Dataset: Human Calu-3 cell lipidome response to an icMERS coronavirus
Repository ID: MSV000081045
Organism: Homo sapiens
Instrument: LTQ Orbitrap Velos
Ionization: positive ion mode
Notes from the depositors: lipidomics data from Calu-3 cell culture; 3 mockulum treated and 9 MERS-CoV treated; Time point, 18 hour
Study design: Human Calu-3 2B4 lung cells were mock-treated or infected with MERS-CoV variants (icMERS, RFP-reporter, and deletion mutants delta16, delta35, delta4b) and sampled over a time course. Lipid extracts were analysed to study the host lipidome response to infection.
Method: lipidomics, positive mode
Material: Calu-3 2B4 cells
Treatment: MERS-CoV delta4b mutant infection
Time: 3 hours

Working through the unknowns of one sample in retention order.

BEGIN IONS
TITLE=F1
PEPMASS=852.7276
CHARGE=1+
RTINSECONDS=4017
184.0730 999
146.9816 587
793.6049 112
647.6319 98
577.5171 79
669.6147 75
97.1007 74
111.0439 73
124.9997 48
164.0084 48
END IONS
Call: By mass alone: 111.0439 C6H7O2+, 97.1007 C7H13+. Formula: undetermined. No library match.

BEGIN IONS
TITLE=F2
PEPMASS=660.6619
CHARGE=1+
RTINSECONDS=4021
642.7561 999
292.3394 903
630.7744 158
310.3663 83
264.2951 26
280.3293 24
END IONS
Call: Ion formula C44H86NO2+; adduct and structure open. A better scan would help confirm this.

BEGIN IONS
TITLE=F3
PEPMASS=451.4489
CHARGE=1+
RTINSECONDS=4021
397.4033 999 C26H53O2+
95.0851 918 C7H11+
451.4525 865 C30H59O2+ precursor
109.1009 759 C8H13+
97.1008 593 C7H13+
123.1166 373 C9H15+
111.1165 331 C8H15+
135.1166 287 C10H15+
149.1326 215 C11H17+
137.1322 209 C10H17+
END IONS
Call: Best ion formula, uncertain: C30H59O2+. A better scan would help confirm this. (p = 0.83)

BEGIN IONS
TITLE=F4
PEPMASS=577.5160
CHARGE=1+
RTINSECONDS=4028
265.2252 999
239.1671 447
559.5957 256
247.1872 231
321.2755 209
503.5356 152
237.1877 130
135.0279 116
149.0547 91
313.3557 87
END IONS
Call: Ion formula C37H69O4+; adduct and structure open. A better scan would help confirm this.

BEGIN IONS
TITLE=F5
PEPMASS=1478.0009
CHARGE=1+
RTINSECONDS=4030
274.9689 999 C3H10NaO9P2+
603.5338 508
601.5187 492
256.9585 115 C3H8NaO8P2+
265.2523 78 C18H33O+
95.0852 59 C7H11+
176.9921 42 C3H7NaO5P+
109.1009 38
195.0027 34
121.1011 31
END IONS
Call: Tentatively the lipid CL 72:5 (C81H148O17P2, [M+Na]+). (p = 0.58)

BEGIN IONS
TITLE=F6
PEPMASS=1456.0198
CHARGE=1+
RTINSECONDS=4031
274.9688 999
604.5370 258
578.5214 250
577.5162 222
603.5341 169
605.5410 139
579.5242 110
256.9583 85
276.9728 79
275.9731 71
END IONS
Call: Best ion formula, uncertain: C81H149O17P2+. Another ion of the same compound would help confirm this. Some main peaks are unassigned, so the spectrum may be mixed.

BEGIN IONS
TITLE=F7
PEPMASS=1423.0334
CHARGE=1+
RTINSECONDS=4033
274.9684 999
575.5032 148
256.9598 137 C5H7O8P2+
576.5085 135
574.4891 94
184.0730 88 C5H15NO4P+
150.9373 85
529.0418 75
799.5897 73
109.9874 72
END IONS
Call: Best ion formula, uncertain: C77H150NO17P2+. (p = 0.51)

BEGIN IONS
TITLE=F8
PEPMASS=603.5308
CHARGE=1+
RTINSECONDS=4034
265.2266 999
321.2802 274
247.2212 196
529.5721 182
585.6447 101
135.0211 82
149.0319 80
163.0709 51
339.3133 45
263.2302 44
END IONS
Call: Best ion formula, uncertain: C37H72NaO4+. Another ion of the same compound would help confirm this.

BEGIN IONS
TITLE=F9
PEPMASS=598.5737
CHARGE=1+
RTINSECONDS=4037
213.1850 999 C13H25O2+
423.4189 665 C28H55O2+
515.5516 490
227.2005 459 C14H27O2+
297.2779 427 C19H37O2+
463.2219 405
409.4032 338 C27H53O2+
395.3863 336 C26H51O2+
241.2142 276
325.3107 271 C21H41O2+
END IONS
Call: Best ion formula, uncertain: C37H76NO4+. (p = 0.86)

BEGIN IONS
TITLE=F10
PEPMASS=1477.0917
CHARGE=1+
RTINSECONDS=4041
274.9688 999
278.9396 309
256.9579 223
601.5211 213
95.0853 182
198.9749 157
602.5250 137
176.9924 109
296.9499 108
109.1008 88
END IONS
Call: By mass alone: 109.1008 C8H13+, 95.0853 C7H11+. Formula: undetermined. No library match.

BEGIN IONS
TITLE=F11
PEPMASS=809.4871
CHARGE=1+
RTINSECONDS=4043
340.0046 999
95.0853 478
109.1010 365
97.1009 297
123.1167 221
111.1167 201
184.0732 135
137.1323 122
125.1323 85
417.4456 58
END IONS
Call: By mass alone: 137.1323 C10H17+, 125.1323 C9H17+, 123.1167 C9H15+, 111.1167 C8H15+, 109.1010 C8H13+, 97.1009 C7H13+, 95.0853 C7H11+. Formula: undetermined. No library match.

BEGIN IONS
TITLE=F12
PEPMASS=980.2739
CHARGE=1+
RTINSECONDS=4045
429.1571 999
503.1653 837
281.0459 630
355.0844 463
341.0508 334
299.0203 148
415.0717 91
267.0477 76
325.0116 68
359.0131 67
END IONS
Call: Reads as siloxane background ion. A better scan would help confirm this. (p = 0.93)

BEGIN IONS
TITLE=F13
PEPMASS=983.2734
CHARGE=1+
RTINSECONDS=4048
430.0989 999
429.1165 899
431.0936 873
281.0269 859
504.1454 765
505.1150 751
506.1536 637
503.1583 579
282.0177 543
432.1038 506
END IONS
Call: Reads as siloxane background ion. A better scan would help confirm this. (p = 0.93)

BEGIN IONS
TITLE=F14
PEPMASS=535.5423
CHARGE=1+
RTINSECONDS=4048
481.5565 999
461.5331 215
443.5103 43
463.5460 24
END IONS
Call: Reads as inorganic or metal-containing ion. (p = 0.80)

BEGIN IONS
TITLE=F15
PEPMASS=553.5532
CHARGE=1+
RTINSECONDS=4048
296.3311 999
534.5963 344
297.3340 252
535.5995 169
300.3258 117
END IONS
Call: Reads as inorganic or metal-containing ion. A better scan would help confirm this. (p = 0.78)

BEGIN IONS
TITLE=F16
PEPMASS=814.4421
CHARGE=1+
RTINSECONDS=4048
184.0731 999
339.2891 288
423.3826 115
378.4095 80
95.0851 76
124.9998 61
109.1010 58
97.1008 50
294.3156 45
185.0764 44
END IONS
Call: By mass alone: 109.1010 C8H13+, 95.0851 C7H11+. Formula: undetermined. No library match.

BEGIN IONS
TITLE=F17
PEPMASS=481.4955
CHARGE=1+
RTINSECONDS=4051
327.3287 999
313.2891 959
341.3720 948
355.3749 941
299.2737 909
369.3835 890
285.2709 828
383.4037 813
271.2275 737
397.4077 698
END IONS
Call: Best ion formula, uncertain: C32H65O2+. A better scan would help confirm this. Some main peaks are unassigned, so the spectrum may be mixed.

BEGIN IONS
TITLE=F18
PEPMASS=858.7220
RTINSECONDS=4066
717.7404 999
183.9643 724 C2H3NO7P+
184.9715 153
840.8007 58
185.9694 57
799.6797 29
798.7692 20
END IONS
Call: [M+H]+ of PC O-42:1, C50H100NO7P. A better scan would help confirm this. (p = 0.92)

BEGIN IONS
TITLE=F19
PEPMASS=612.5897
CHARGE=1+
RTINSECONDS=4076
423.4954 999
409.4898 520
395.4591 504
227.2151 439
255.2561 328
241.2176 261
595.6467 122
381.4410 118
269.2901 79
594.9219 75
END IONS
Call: Ion formula C38H78NO4+; adduct and structure open.

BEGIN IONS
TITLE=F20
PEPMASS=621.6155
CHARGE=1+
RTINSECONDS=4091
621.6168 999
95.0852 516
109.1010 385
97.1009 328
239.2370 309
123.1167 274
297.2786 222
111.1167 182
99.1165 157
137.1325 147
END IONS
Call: Ranked ion formulas (unconfirmed): C41H81O3+ (100% of fragment height). The first would be C41H80O3 as [M+H]+. If C41H81O3+: peaks explained: 297.2786 C19H37O2+, 239.2370 C16H31O+, 137.1325 C10H17+, 123.1167 C9H15+, 111.1167 C8H15+, 109.1010 C8H13+, 99.1165 C7H15+, 97.1009 C7H13+, 95.0852 C7H11+. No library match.

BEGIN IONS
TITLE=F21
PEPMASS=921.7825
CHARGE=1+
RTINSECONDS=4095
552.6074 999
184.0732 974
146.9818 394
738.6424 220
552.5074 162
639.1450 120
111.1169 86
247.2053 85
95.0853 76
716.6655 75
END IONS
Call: By mass alone: 111.1169 C8H15+, 95.0853 C7H11+. Formula: undetermined. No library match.

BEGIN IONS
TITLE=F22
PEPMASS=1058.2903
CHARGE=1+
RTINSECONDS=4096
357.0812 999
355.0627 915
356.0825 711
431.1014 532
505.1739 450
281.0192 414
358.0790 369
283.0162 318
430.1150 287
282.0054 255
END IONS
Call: Reads as siloxane background ion. A better scan would help confirm this. (p = 0.93)

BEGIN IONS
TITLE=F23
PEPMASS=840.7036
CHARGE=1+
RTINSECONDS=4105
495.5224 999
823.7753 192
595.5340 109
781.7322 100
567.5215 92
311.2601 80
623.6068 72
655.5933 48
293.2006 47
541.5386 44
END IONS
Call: Best ion formula, uncertain: C53H94NO6+. A better scan would help confirm this.

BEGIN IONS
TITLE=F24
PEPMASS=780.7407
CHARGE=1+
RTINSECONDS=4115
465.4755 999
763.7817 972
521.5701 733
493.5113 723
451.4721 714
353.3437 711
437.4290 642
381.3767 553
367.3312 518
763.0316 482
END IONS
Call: Best ion formula, uncertain: C49H98NO5+.

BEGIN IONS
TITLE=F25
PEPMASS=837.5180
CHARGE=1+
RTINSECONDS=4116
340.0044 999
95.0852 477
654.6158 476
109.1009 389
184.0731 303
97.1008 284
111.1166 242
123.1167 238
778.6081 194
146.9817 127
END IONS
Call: By mass alone: 123.1167 C9H15+, 111.1166 C8H15+, 109.1009 C8H13+, 97.1008 C7H13+, 95.0852 C7H11+. Formula: undetermined. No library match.

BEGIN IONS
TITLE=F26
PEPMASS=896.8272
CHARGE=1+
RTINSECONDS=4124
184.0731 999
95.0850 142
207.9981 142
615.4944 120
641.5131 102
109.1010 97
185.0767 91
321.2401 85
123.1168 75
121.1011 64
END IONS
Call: By mass alone: 123.1168 C9H15+, 121.1011 C9H13+, 109.1010 C8H13+, 95.0850 C7H11+. Formula: undetermined. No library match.

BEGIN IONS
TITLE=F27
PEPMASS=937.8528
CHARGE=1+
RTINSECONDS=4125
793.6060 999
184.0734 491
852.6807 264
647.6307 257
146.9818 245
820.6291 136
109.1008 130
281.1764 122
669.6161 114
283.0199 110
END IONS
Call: By mass alone: 109.1008 C8H13+. Formula: undetermined. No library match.

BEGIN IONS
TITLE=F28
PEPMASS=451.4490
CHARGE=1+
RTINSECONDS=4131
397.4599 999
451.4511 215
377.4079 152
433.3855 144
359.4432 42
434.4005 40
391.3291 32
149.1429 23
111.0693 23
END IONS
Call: Best ion formula, uncertain: C30H59O2+. A better scan would help confirm this. Some main peaks are unassigned, so the spectrum may be mixed.

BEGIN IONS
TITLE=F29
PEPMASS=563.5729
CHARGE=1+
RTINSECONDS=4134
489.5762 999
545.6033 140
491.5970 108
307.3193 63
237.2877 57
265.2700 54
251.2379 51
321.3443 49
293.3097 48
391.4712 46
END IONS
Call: Best ion formula, uncertain: C38H75O2+. A better scan would help confirm this.

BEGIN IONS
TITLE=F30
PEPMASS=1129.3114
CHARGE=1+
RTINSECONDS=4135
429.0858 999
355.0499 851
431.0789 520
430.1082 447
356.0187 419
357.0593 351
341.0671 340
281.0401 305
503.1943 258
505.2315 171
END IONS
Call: Reads as siloxane background ion. A better scan would help confirm this. (p = 0.93)

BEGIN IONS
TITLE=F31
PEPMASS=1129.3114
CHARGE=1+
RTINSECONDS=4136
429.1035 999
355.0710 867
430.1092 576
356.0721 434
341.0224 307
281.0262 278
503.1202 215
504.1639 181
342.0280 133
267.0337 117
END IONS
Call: Reads as siloxane background ion. A better scan would help confirm this. (p = 0.93)

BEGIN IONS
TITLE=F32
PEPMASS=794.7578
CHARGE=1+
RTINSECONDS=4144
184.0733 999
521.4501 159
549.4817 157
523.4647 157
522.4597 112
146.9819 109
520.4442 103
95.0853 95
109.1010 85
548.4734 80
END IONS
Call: By mass alone: 109.1010 C8H13+, 95.0853 C7H11+. Formula: undetermined. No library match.

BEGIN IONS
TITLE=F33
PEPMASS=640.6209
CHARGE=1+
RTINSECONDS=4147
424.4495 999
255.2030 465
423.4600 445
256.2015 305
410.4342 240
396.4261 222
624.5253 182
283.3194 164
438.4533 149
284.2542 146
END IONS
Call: Tentatively the lipid Cer 40:0;O3 (C40H81NO4, [M+H]+).

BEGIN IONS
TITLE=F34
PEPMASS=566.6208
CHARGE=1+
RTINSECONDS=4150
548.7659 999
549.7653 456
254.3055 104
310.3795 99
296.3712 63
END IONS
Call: Ion formula C38H80NO+; adduct and structure open. A better scan would help confirm this.
